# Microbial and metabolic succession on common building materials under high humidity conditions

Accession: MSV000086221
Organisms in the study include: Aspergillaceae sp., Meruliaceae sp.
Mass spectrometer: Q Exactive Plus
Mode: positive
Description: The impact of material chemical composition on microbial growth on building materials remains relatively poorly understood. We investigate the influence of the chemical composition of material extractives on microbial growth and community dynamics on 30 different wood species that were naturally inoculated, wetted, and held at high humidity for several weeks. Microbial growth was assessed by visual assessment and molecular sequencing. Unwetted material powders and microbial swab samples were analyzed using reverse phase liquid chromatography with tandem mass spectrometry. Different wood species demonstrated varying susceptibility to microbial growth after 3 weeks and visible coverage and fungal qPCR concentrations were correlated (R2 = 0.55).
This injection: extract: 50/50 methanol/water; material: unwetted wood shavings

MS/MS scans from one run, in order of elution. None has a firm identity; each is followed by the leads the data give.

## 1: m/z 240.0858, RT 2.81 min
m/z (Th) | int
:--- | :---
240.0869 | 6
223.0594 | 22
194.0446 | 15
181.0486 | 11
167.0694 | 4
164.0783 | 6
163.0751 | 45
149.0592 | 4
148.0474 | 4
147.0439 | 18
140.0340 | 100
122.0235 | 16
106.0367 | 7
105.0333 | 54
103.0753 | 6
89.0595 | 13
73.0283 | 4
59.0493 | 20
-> C11H14NO5+; most likely C11H13NO5 as [M+H]+. No structure assigned. (p = 0.82).
Peak assignments: m/z 59.0493 C3H7O+ (C8H7NO4 lost) | m/z 73.0283 C3H5O2+ (C8H9NO3 lost) | m/z 89.0595 C4H9O2+ (C7H5NO3 lost) | m/z 103.0753 C5H11O2+ (C6H3NO3 lost) | m/z 105.0333 C7H5O+ (C4H9NO4 lost) | m/z 122.0235 C6H4NO2+ (C5H10O3 lost) | m/z 140.0340 C6H6NO3+ (C5H8O2 lost) | m/z 147.0439 C9H7O2+ (C2H7NO3 lost) | m/z 163.0751 C10H11O2+ (CH3NO3 lost) | m/z 181.0486 C9H9O4+ (C2H5NO lost) | m/z 194.0446 C9H8NO4+ (C2H6O lost) | m/z 223.0594 C11H11O5+ (NH3 lost) | m/z 240.0869 C11H14NO5+ (precursor)

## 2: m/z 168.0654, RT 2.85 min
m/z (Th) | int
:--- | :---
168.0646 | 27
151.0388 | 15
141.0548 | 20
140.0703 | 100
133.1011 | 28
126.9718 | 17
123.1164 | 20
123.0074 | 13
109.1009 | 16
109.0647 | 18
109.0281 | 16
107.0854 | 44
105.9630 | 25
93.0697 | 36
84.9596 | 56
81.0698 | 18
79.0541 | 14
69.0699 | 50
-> The ion is C8H10NO3+. (p = 0.99).
Peak assignments: m/z 69.0699 C5H9+ (C3HNO3 lost) | m/z 79.0541 C6H7+ (C2H3NO3 lost) | m/z 81.0698 C6H9+ (C2HNO3 lost) | m/z 93.0697 C7H9+ (CHNO3 lost) | m/z 109.0281 C6H5O2+ (C2H5NO lost) | m/z 109.0647 C7H9O+ (CHNO2 lost) | m/z 140.0703 C7H10NO2+ (CO lost) | m/z 141.0548 C7H9O3+ (HCN lost) | m/z 151.0388 C8H7O3+ (NH3 lost) | m/z 168.0646 C8H10NO3+ (precursor)
Chance of each structure: Eglumegad, NC1(C(=O)O)CCC2C(C(=O)O)C21 as [M+H-H2O]+ 0.25 | 2-(dimethylamino)-6-hydroxycyclohexa-2,5-diene-1,4-dione, CN(C)C1=CC(=O)C=C(O)C1=O as [M+H]+ 0.04 | something else 0.71

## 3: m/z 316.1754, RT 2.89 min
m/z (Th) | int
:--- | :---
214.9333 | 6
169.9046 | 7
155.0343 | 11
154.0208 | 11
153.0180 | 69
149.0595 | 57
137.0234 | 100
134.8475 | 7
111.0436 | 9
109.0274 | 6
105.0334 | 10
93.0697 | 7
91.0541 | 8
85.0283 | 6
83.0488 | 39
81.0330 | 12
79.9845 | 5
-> Tentative composition C15H26NO6+. (p = 0.65).
Peak assignments: m/z 81.0330 C5H5O+ | m/z 83.0488 C5H7O+ | m/z 85.0283 C4H5O2+ | m/z 91.0541 C7H7+ | m/z 93.0697 C7H9+ | m/z 105.0334 C7H5O+ | m/z 109.0274 C6H5O2+ | m/z 111.0436 C6H7O2+ | m/z 137.0234 C7H5O3+ (C8H21NO3 lost) | m/z 149.0595 C9H9O2+ (C6H17NO4 lost) | m/z 153.0180 C7H5O4+ (C8H21NO2 lost) | m/z 155.0343 C7H7O4+ (C8H19NO2 lost)

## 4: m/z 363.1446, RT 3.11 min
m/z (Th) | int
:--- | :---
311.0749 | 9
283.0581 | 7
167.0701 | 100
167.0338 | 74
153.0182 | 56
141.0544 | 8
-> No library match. Candidate ion formulas, none certain: C19H23O7+ 0.22. By mass alone: 141.0544 C7H9O3+.

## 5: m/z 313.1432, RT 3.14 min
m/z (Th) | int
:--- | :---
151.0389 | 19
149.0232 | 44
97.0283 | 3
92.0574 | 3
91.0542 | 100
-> [M+H]+ of C19H20O4; probably Benzyl butyl phthalate, CCCCOC(=O)c1ccccc1C(=O)OCc1ccccc1 or a near isomer. (p = 0.76).
Peak assignments: m/z 91.0542 C7H7+ | m/z 149.0232 C8H5O3+ (C11H16O lost) | m/z 151.0389 C8H7O3+ (C11H14O lost)
Chance of each structure for C19H20O4 [M+H]+: Benzyl butyl phthalate, CCCCOC(=O)c1ccccc1C(=O)OCc1ccccc1 0.76 | something else 0.24

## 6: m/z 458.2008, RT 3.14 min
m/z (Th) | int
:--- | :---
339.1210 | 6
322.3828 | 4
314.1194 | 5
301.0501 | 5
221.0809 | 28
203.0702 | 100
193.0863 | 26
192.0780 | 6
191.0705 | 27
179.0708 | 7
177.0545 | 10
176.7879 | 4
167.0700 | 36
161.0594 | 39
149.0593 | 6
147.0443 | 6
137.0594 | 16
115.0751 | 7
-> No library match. Candidate ion formulas, none certain: C21H32NO10+ 0.70. Top candidate: [M+NH4]+ of C21H28O10. If C21H32NO10+: fragment formulas: 339.1210 C20H19O5+, 221.0809 C12H13O4+, 203.0702 C12H11O3+, 193.0863 C11H13O3+, 191.0705 C11H11O3+, 179.0708 C10H11O3+, 177.0545 C10H9O3+, 167.0700 C9H11O3+, 161.0594 C10H9O2+, 149.0593 C9H9O2+, 147.0443 C9H7O2+, 137.0594 C8H9O2+, 115.0751 C6H11O2+.

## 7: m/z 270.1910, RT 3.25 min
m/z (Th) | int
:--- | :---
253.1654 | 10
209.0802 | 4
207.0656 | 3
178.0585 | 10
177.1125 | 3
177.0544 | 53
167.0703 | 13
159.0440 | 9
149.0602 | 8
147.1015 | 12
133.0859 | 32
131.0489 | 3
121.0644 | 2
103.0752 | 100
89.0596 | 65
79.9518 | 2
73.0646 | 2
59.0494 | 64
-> Likely 2,5,8,11,14-Pentaoxahexadecan-16-ol, COCCOCCOCCOCCOCCO (C11H24O6, [M+NH4]+). Likely class: Organooxygen compounds. (p = 0.87).
Peak assignments: m/z 59.0494 C3H7O+ | m/z 89.0596 C4H9O2+ (C7H19NO4 lost) | m/z 103.0752 C5H11O2+ (C6H17NO4 lost) | m/z 133.0859 C6H13O3+ (C5H15NO3 lost) | m/z 147.1015 C7H15O3+ (C4H13NO3 lost) | m/z 253.1654 C11H25O6+ (NH3 lost)
Chance of each structure for C11H24O6 [M+NH4]+: 2,5,8,11,14-Pentaoxahexadecan-16-ol, COCCOCCOCCOCCOCCO 0.87 | something else 0.13

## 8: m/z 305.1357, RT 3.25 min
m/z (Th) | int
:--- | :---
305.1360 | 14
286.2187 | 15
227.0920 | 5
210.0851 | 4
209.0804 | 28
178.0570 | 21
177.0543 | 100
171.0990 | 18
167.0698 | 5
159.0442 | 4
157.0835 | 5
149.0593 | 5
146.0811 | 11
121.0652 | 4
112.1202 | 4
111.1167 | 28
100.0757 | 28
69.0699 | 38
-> Tentative composition C15H22NaO5+. (p = 0.82).
Peak assignments: m/z 69.0699 C5H9+ | m/z 111.1167 C8H15+ (C7H7NaO5 lost) | m/z 121.0652 C8H9O+ (C7H13NaO4 lost) | m/z 149.0593 C9H9O2+ (C6H13NaO3 lost) | m/z 157.0835 C6H14NaO3+ (C9H8O2 lost) | m/z 159.0442 C10H7O2+ (C5H15NaO3 lost) | m/z 167.0698 C9H11O3+ (C6H11NaO2 lost) | m/z 171.0990 C7H16NaO3+ (C8H6O2 lost) | m/z 177.0543 C10H9O3+ (C5H13NaO2 lost) | m/z 209.0804 C11H13O4+ (C4H9NaO lost) | m/z 227.0920 C11H15O5+ (C4H7Na lost) | m/z 305.1360 C15H22NaO5+ (precursor)
